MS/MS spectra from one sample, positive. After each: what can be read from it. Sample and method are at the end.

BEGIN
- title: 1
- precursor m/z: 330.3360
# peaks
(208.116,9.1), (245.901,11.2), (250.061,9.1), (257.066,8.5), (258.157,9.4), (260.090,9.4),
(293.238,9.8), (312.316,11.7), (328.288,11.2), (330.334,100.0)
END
Tentative composition C20H44NO2+. This scan alone may not settle the call. tR 9.4 min.

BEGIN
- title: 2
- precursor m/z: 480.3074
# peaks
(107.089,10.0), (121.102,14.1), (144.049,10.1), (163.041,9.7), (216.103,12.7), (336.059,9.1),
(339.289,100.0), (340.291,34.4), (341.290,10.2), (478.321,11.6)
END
Likely the lipid LPE 18:1 (C23H46NO7P, [M+H]+). (p = 0.75). tR 9.3 min.
Peak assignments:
- 339.289 C21H39O3+ (C2H8NO4P lost)
- 216.103 C13H14NO2+
- 121.102 C9H13+

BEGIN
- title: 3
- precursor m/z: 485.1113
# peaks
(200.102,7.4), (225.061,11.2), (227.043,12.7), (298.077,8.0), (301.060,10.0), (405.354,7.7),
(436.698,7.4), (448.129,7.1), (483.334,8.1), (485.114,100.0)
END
Tentative composition C23H21F3N2NaO3S+. This ion alone may not settle the call. (p = 0.74). tR 11.5 min.

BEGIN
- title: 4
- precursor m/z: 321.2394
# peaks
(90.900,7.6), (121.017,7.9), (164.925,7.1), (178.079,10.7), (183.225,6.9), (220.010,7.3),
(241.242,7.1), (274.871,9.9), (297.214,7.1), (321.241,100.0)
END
Tentative composition C18H34NaO3+. This ion alone may not settle the call. tR 10.8 min.

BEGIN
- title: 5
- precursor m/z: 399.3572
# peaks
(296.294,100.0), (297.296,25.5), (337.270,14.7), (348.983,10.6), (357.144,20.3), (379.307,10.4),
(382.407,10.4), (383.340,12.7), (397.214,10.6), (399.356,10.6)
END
Tentative composition C23H47N2O3+. tR 9.2 min.

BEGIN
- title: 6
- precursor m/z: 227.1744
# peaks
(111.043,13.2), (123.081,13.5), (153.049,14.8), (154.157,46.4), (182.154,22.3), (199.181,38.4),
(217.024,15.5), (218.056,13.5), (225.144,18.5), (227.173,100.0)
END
Composition C12H23N2O2+; not identified further. This scan alone may not settle the call. tR 4.6 min.

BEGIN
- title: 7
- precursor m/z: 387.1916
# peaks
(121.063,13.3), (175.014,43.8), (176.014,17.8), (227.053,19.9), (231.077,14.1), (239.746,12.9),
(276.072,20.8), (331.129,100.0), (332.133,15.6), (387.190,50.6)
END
Likely formula C21H26N2O5 ([M+H]+, ion C21H27N2O5+). This scan alone may not settle the call. (p = 0.73). tR 7.9 min.
Peak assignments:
- 387.190 C21H27N2O5+ precursor
- 331.129 C17H19N2O5+ (C4H8 lost)
- 231.077 C12H11N2O3+ (C9H16O2 lost)
- 121.063 C8H9O+
Ranked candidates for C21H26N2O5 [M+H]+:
- C#CCCCCC(=O)NC(=O)CC(NC(=O)CCc1ccc(C)cc1)C(=O)O (14%)
- something else (86%)

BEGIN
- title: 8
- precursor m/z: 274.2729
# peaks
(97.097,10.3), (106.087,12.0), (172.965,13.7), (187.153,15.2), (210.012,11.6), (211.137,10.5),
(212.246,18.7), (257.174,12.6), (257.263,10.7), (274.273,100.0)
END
Tentative composition C16H36NO2+. This scan alone may not settle the call. tR 7.2 min.

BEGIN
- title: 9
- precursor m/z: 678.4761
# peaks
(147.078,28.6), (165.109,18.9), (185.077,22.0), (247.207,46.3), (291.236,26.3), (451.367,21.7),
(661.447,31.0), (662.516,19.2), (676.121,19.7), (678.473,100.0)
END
Tentative composition C35H68NO11+. This scan alone may not settle the call. tR 10.1 min.

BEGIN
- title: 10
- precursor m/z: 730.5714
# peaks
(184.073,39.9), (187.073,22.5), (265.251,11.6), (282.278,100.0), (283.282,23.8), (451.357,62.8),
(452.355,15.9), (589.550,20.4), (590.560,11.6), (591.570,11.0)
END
Tentative composition C41H81NO7P+. This scan alone may not settle the call. (p = 0.72). tR 11.7 min.
Peak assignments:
- 591.570 C39H75O3+ (C2H6NO4P lost)
- 590.560 C35H77NO3P+ (C6H4O4 lost)
- 282.278 C18H36NO+
- 265.251 C18H33O+

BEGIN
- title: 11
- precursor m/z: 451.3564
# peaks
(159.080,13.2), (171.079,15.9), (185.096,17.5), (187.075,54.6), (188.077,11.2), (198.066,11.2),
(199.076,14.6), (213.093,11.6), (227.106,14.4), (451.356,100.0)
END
Ranked ion formulas (unconfirmed): C31H47O2+, score 0.41. tR 8.9 min.

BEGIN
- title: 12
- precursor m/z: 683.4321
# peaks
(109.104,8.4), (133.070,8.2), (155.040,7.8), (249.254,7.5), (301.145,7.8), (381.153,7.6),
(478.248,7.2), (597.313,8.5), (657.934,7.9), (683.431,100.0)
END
Tentative composition C35H64NaO11+. This ion alone may not settle the call. tR 10.1 min.

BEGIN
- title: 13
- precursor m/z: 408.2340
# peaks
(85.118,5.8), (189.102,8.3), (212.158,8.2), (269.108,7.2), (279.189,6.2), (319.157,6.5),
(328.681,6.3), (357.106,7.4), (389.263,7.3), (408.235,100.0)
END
Tentative composition C20H35NNaO6+. This ion alone may not settle the call. tR 6.5 min.

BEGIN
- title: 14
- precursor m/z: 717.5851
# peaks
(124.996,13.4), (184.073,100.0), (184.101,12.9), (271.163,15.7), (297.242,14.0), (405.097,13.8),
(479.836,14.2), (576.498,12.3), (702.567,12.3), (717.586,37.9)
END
Tentatively the lipid SM 35:1;O2 (C40H81N2O6P, [M+H]+). This scan alone may not settle the call. (p = 0.57). tR 11.2 min.
Peak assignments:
- 717.586 C40H82N2O6P+ precursor
- 184.073 C5H15NO4P+
- 124.996 C4HN2O3+

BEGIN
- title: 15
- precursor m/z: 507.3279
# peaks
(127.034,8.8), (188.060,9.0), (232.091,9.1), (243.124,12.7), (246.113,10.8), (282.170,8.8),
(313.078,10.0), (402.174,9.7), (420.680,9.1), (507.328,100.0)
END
Tentative composition C29H47O7+. This scan alone may not settle the call. tR 10.2 min.

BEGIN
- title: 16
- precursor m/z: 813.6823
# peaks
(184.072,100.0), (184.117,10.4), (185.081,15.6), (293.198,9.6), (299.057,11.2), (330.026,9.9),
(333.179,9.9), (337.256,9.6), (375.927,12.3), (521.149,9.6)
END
Tentatively the lipid SM 42:2;O2 (C47H93N2O6P, [M+H]+). This scan alone may not settle the call. (p = 0.62). tR 11.5 min.
Peak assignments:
- 184.072 C5H15NO4P+

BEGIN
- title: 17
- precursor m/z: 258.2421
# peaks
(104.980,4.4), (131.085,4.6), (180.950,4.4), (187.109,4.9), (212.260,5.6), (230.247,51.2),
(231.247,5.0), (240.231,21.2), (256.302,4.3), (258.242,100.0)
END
Tentative composition C15H32NO2+. (p = 0.58). tR 9.3 min.
Peak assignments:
- 258.242 C15H32NO2+ precursor
- 240.231 C15H30NO+ (H2O lost)
- 230.247 C14H32NO+ (CO lost)

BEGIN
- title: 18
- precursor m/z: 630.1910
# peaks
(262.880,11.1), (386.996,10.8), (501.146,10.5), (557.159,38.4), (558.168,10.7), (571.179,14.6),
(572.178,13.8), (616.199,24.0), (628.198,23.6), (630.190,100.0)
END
Mass differences fit C5H7NO3 to 501.146. tR 9.2 min.

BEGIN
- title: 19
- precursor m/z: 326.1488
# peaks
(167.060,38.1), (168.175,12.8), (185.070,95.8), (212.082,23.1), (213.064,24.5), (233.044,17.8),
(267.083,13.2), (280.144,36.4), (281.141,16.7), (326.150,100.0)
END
Likely formula C18H19N3O3 ([M+H]+, ion C18H20N3O3+). (p = 0.70). tR 8.3 min.
Peak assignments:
- 326.150 C18H20N3O3+ precursor
- 280.144 C17H18N3O+ (CH2O2 lost)
- 213.064 C12H9N2O2+ (C6H11NO lost)
- 212.082 C12H10N3O+ (C6H10O2 lost)
- 185.070 C11H9N2O+ (C7H11NO2 lost)
- 167.060 C11H7N2+ (C7H13NO3 lost)

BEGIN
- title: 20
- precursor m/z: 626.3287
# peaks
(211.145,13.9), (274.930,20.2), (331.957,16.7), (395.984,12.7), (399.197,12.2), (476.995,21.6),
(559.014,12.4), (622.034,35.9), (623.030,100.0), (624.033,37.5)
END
Tentative composition C31H44N7O7+. This scan alone may not settle the call. Some main peaks are unassigned, so the spectrum may be mixed. tR 6.2 min.

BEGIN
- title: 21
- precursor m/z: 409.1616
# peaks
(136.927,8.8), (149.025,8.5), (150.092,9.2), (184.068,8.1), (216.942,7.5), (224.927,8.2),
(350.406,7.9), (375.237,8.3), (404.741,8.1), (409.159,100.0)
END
Tentative composition C22H26NaO6+. This ion alone may not settle the call. tR 7.2 min.

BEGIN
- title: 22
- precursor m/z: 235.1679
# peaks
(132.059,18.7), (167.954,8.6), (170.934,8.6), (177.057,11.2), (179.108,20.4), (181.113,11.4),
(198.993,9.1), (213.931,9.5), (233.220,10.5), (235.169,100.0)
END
Tentative composition C15H23O2+. This scan alone may not settle the call. tR 9.3 min.

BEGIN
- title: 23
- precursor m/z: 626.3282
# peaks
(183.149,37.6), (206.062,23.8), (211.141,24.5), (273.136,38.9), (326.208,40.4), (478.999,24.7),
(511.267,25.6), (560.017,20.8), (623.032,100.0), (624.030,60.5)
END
Composition C31H44N7O7+; not identified further. This scan alone may not settle the call. Some main peaks are unassigned, so the spectrum may be mixed. tR 6.6 min.

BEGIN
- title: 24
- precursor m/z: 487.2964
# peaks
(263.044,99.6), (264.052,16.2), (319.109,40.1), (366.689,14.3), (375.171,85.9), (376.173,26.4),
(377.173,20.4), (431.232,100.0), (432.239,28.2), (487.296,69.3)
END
Tentatively CC(C)(C)c1cc2c(c(C(C)(C)C)c1)OP(=O)(O)Oc1c(cc(C(C)(C)C)cc1C(C)(C)C)C2 (C29H43O4P, [M+H]+). Class: Organic phosphoric acids and derivatives. (p = 0.51). tR 11.9 min.
Peak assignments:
- 487.296 C29H44O4P+ precursor
- 431.232 C25H36O4P+ (C4H8 lost)
- 375.171 C21H28O4P+ (C8H16 lost)
- 319.109 C17H20O4P+ (C12H24 lost)
- 263.044 C13H12O4P+
Ranked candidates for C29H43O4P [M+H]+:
- CC(C)(C)c1cc2c(c(C(C)(C)C)c1)OP(=O)(O)Oc1c(cc(C(C)(C)C)cc1C(C)(C)C)C2 (51%)
- COP1(=O)Oc2c(cc(C(C)(C)C)cc2C(C)(C)C)-c2cc(C(C)(C)C)cc(C(C)(C)C)c2O1 (3%)
- CC(C)(C)c1cc(C(C)(C)C)c2cc1Cc1cc(c(C(C)(C)C)cc1C(C)(C)C)OP(=O)(O)O2 (3%)
- something else (43%)

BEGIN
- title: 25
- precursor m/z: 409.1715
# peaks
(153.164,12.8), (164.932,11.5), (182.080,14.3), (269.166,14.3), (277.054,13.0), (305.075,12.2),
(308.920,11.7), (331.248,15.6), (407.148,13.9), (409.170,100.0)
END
Tentative composition C21H26N2NaO5+. This ion alone may not settle the call. tR 7.9 min.

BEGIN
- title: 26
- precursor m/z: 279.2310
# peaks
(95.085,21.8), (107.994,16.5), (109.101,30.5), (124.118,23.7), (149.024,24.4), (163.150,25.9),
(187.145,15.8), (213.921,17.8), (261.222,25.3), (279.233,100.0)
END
Tentative composition C18H31O2+. This scan alone may not settle the call. Some main peaks are unassigned, so the spectrum may be mixed. tR 11.3 min.

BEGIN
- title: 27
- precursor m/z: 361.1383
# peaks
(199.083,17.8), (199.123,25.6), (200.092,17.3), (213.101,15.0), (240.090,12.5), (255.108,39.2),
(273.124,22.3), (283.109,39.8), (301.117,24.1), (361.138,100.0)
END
Tentative composition C18H21N2O6+. This scan alone may not settle the call. (p = 0.78). tR 4.6 min.
Peak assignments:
- 361.138 C18H21N2O6+ precursor
- 301.117 C16H17N2O4+ (C2H4O2 lost)
- 283.109 C16H15N2O3+ (C2H6O3 lost)
- 273.124 C15H17N2O3+ (C3H4O3 lost)
- 213.101 C13H13N2O+ (C5H8O5 lost)
- 200.092 C9H14NO4+ (C9H7NO2 lost)
- 199.123 C13H15N2+ (C5H6O6 lost)

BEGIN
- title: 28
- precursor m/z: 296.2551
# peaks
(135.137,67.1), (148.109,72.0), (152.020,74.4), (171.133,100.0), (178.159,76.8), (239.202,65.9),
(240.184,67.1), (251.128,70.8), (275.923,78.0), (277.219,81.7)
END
Tentative composition C16H35NNaO2+. This ion alone may not settle the call. Some main peaks are unassigned, so the spectrum may be mixed. tR 7.2 min.

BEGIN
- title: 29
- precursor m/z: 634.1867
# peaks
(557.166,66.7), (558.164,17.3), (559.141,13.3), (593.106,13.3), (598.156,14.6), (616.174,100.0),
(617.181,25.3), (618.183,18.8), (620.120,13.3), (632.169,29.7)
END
Mass differences fit H2O to 616.174. Ranked ion formulas (unconfirmed): C26H31F3N3O12+, score 0.86; C32H32N3O9S+, score 0.12. If right, neutral C26H30F3N3O12, [M+H]+. tR 8.0 min.

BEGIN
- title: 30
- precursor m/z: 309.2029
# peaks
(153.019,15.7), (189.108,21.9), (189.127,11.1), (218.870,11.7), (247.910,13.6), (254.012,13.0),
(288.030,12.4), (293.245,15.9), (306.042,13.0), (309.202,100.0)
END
Tentative composition C16H30NaO4+. This scan alone may not settle the call. Some main peaks are unassigned, so the spectrum may be mixed. tR 10.7 min.

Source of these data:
Source given for the study: mixed oral bacterial isolates
Instrument: maXis
Sample metadata: medium: SHI medium with sucrose; material: biofilm extract
Title: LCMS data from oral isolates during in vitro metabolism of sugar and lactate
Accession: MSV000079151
